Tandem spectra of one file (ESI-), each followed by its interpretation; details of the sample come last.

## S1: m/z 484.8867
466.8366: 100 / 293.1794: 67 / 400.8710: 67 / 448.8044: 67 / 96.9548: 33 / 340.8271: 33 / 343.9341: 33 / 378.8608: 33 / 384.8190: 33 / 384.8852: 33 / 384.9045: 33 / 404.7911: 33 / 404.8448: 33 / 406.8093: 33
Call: Reads as inorganic or metal-containing ion. The spectrum may be mixed. RT = 587 s

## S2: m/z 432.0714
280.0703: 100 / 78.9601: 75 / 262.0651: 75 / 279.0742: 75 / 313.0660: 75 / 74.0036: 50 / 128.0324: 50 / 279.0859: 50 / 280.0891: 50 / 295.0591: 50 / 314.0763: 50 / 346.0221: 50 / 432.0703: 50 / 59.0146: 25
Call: Small ions: 59.0146 C2H3O2-. RT = 525 s

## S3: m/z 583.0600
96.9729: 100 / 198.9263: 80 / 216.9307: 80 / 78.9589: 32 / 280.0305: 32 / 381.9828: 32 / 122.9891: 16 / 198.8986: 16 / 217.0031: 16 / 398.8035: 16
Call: Reads as inorganic or metal-containing ion. RT = 496 s

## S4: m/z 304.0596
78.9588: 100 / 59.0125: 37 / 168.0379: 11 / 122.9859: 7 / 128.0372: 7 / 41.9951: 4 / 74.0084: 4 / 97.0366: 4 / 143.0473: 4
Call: Tentative composition C11H15NO7P-. RT = 495 s.
Fragment ions: m/z 59.0125 C2H3O2-; m/z 78.9588 O3P-; m/z 122.9859 C2H4O4P-

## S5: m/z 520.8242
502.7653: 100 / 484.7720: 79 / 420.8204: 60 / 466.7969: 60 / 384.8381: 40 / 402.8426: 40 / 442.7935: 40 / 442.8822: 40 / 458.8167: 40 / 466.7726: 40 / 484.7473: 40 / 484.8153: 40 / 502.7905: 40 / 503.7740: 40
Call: Reads as inorganic or metal-containing ion. The spectrum may be mixed. RT = 584 s

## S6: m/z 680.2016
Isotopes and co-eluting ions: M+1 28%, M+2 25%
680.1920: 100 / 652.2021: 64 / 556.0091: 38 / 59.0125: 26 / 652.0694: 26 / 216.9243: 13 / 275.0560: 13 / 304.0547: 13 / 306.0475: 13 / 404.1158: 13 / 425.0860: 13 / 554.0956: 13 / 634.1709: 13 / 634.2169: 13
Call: Losses from the precursor: CO to 652.2021. Small ions: 59.0125 C2H3O2-. RT = 490 s

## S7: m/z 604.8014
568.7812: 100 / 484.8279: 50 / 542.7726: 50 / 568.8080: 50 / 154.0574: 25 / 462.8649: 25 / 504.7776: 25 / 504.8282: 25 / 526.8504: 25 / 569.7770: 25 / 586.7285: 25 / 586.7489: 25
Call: Reads as inorganic or metal-containing ion. RT = 586 s

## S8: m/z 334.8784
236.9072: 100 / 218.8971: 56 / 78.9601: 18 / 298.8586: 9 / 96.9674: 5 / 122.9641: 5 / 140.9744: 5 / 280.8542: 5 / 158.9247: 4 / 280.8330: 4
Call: Reads as inorganic or metal-containing ion. RT = 486 s

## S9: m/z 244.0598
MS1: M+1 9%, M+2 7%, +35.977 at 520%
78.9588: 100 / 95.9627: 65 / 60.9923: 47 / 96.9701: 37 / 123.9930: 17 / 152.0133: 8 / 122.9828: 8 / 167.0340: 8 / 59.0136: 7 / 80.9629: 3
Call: Tentative composition C6H15NO7P-. Another ion of the same compound would help confirm this. RT = 504 s.
Fragment ions: m/z 59.0136 C2H3O2-; m/z 60.9923 CHO3-; m/z 78.9588 O3P-; m/z 96.9701 H2O4P-; m/z 152.0133 C3H7NO4P- (loss of C3H8O3)

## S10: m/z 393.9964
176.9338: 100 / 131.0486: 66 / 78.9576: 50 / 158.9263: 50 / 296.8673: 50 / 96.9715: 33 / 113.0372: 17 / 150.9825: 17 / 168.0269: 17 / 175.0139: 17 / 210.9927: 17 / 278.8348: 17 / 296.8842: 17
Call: Reads as inorganic or metal-containing ion. RT = 489 s

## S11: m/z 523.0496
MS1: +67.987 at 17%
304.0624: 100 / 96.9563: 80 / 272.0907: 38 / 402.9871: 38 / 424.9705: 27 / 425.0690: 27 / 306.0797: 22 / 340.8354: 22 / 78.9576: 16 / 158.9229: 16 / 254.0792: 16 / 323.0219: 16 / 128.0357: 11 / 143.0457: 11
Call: Losses from the precursor: H3PO4 to 425.0690. RT = 486 s

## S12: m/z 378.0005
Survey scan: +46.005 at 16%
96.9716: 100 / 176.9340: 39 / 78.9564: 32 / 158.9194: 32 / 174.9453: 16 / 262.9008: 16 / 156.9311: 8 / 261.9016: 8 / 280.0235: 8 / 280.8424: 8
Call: Reads as inorganic or metal-containing ion. RT = 486 s

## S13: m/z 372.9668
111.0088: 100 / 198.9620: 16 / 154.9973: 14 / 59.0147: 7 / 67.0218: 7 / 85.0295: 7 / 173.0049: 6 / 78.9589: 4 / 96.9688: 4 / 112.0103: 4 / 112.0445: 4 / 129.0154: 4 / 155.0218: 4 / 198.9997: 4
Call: Small ions: 111.0088 C5H3O3-, 85.0295 C4H5O2-, 59.0147 C2H3O2-. RT = 515 s

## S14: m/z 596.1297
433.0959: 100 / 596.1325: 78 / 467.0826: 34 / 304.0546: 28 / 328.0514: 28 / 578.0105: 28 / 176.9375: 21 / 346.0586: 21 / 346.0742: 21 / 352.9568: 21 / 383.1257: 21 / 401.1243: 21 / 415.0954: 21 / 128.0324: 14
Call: Formula candidates: C22H32NO14P2- (94% of fragment height). Losses from the precursor: C5H7NO3 to 467.0826. The spectrum may be mixed. RT = 484 s

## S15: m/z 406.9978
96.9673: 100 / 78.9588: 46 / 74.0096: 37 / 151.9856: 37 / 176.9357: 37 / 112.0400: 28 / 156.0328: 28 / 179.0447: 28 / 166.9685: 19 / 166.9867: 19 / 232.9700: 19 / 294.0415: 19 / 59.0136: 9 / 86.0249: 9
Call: Small ions: 86.0249 C3H4NO2-, 59.0136 C2H3O2-. RT = 493 s

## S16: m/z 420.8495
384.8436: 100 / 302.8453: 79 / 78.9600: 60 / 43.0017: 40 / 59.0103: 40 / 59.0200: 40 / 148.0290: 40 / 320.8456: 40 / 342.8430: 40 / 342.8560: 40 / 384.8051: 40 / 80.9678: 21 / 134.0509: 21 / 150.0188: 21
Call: Reads as inorganic or metal-containing ion. The spectrum may be mixed. RT = 584 s

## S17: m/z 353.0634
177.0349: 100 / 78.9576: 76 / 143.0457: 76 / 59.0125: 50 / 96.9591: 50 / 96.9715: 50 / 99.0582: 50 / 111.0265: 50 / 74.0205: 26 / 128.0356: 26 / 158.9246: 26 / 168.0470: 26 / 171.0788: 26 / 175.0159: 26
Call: Tentatively Cys-Gly disulfide, NC(CSSCC(N)C(=O)NCC(=O)O)C(=O)NCC(=O)O or a related isomer (C10H18N4O6S2, [M-H]-). This scan alone may not settle the call. The spectrum may be mixed. RT = 502 s.
Ranked candidates for C10H18N4O6S2 [M-H]-: Cys-Gly disulfide, NC(CSSCC(N)C(=O)NCC(=O)O)C(=O)NCC(=O)O 63%; not listed 37%
Fragment ions: m/z 96.9591 HO4S-; m/z 111.0265 C6H7S-; m/z 128.0356 C5H6NO3-; m/z 143.0457 C5H7N2O3-; m/z 171.0788 C7H11N2O3-; m/z 177.0349 C5H9N2O3S-

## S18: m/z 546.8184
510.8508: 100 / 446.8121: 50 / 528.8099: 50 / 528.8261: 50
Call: Reads as inorganic or metal-containing ion. The spectrum may be mixed. RT = 586 s

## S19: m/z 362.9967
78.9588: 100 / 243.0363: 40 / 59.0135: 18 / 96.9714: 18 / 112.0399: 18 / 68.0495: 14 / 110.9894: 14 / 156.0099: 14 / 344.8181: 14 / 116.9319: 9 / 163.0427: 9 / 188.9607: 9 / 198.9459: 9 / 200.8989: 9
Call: Reads as inorganic or metal-containing ion. The spectrum may be mixed. RT = 571 s

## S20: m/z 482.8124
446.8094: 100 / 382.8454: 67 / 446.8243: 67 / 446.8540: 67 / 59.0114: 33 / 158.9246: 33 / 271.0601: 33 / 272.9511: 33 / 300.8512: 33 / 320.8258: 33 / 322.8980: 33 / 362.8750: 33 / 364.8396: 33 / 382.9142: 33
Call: Reads as inorganic or metal-containing ion. The spectrum may be mixed. RT = 585 s

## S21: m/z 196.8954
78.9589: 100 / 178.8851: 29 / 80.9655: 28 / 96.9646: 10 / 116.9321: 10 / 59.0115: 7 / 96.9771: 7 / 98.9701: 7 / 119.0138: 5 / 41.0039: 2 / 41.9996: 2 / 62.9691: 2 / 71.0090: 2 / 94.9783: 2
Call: Reads as inorganic or metal-containing ion. The spectrum may be mixed. RT = 510 s

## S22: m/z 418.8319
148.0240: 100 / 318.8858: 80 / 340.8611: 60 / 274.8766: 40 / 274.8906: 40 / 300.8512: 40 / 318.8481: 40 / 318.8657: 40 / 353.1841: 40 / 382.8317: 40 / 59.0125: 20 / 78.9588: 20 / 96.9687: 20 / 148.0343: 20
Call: Reads as inorganic or metal-containing ion. The spectrum may be mixed. RT = 584 s

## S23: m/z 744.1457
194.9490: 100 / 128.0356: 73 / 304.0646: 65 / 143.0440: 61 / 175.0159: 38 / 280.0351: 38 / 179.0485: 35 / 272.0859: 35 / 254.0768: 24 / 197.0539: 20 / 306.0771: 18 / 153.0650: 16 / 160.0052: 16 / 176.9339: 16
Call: Not annotated. RT = 495 s

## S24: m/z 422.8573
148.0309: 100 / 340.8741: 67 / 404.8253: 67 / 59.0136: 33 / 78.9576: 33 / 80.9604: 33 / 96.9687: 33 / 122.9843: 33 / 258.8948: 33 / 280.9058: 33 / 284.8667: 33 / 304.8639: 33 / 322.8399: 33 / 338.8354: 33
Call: Reads as inorganic or metal-containing ion. The spectrum may be mixed. RT = 584 s

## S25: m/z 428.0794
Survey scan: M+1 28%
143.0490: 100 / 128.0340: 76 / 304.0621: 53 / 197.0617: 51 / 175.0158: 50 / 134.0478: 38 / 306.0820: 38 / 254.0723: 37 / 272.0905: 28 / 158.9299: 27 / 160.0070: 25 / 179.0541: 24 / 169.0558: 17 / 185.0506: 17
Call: Tentatively NC(CCC(=O)NC(CSSCC(N)C(=O)O)C(=O)O)C(=O)O (C11H19N3O7S2, [M+CH3COO]-). Likely class: Carboxylic acids and derivatives. Another ion of the same compound would help confirm this. RT = 492 s.
Fragment ions: m/z 128.0340 C5H6NO3-; m/z 160.0070 C5H6NO3S-; m/z 179.0541 C10H11OS-; m/z 185.0506 C5H13O5S-

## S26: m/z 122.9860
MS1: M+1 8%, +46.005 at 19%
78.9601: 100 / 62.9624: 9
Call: C2H4O4P-; most likely C2H5O4P as [M-H]-. No structure assigned. RT = 495 s.
Ranked candidates for C2H5O4P [M-H]-: 1-hydroxyethenylphosphonic acid, C=C(O)P(=O)(O)O 18%; phosphonoacetaldehyde, O=CCP(=O)(O)O 18%; oxiran-2-ylphosphonic acid, O=P(O)(O)C1CO1 10%; not listed 54%
Fragment ions: m/z 78.9601 O3P- (loss of C2H4O)

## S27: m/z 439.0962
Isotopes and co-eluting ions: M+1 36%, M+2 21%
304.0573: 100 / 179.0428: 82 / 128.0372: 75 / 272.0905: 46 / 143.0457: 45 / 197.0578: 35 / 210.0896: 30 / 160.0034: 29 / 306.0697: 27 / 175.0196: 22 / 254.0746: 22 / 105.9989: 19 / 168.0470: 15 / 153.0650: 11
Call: Not annotated. RT = 498 s

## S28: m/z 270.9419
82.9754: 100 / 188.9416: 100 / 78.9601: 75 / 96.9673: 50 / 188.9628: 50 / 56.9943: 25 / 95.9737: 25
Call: Reads as inorganic or metal-containing ion. The spectrum may be mixed. RT = 585 s

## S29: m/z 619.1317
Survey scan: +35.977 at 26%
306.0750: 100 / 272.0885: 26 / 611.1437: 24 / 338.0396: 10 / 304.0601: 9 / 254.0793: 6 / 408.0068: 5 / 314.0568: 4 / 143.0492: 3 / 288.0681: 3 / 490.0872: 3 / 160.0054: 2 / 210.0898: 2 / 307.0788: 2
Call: Formula candidates: C29H23N4O12- (88% of fragment height). RT = 491 s

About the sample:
Species: Homo sapiens
Mass spectrometer: ABI Sciex 6600 TripleTOF
Preparation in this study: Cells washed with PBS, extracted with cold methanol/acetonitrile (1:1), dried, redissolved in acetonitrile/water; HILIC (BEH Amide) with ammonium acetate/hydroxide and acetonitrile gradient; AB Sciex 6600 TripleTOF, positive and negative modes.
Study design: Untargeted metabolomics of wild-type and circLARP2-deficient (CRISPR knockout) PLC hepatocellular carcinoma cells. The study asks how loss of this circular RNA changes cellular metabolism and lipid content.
Run details: material: Cultured cells; strain: PLC/PRF/5 (PLC) hepatocellular carcinoma cell line; genotype: wild type; chromatography: HILIC; ACQUITY UPLC BEH Amide (100 x 2.1mm,1.7um)
Project: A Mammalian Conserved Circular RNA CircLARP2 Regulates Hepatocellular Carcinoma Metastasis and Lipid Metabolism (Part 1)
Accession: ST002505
